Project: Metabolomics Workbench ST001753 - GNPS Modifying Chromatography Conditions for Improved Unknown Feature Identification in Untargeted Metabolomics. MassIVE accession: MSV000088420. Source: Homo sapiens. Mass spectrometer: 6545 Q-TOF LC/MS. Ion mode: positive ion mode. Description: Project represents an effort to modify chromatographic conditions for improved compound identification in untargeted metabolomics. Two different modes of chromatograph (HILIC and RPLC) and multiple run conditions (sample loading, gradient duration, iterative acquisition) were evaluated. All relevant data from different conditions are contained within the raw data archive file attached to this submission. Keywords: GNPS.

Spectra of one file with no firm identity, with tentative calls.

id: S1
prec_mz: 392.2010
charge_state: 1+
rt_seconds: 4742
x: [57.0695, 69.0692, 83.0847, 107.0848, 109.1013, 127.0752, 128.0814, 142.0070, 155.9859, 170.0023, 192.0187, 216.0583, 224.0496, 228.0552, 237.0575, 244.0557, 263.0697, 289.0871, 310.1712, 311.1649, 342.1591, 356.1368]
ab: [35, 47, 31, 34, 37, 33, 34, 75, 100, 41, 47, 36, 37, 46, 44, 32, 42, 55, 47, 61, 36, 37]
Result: By mass alone: 128.0814 C5H10N3O+, 127.0752 C7H11O2+, 109.1013 C8H13+, 107.0848 C8H11+, 83.0847 C6H11+, 69.0692 C5H9+, 57.0695 C4H9+.

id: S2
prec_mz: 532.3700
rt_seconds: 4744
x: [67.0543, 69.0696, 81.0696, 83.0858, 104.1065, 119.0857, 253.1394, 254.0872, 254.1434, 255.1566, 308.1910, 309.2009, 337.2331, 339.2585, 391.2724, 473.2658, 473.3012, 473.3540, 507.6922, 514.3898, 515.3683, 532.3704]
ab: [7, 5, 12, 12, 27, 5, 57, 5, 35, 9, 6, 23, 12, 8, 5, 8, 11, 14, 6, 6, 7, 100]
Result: By mass alone: 119.0857 C9H11+, 104.1065 C5H14NO+, 83.0858 C6H11+, 81.0696 C6H9+, 69.0696 C5H9+, 67.0543 C5H7+.

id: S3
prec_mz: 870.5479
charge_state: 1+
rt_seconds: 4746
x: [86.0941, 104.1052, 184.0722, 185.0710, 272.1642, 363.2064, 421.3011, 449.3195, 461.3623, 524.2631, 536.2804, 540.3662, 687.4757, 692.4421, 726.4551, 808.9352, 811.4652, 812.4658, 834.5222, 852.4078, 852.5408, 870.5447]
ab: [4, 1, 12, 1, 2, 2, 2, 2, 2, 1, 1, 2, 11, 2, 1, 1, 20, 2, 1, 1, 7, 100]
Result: Best ion formula, uncertain: C46H81NO12P+. Confidence 0.59.
Peaks: 184.0722 = C5H15NO4P+; 272.1642 = C17H22NO2+; 363.2064 = C21H32O3P+; 461.3623 = C29H49O4+; 524.2631 = C23H43NO10P+; 536.2804 = C21H47NO12P+; 687.4757 = C41H68O6P+; 726.4551 = C35H69NO12P+; 852.5408 = C46H79NO11P+ (loss of H2O); 870.5447 = precursor
